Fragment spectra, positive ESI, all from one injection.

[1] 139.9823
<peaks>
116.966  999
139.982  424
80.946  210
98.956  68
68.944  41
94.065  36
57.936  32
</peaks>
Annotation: Likely inorganic or metal-containing ion. RT = 4.1 min

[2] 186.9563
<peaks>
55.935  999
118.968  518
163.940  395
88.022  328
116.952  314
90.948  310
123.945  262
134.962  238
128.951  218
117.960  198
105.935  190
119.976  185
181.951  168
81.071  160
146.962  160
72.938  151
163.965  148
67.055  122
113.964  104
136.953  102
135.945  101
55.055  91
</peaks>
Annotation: Likely inorganic or metal-containing ion. RT = 4.1 min

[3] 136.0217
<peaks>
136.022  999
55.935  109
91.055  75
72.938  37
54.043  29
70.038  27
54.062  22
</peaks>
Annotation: Likely inorganic or metal-containing ion. RT = 4.1 min

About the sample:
MS platform: Q Exactive
Preparation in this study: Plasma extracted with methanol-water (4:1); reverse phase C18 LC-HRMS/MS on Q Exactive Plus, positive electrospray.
Method: C18 positive, Q Exactive Plus
Run type: pooled QC
Study: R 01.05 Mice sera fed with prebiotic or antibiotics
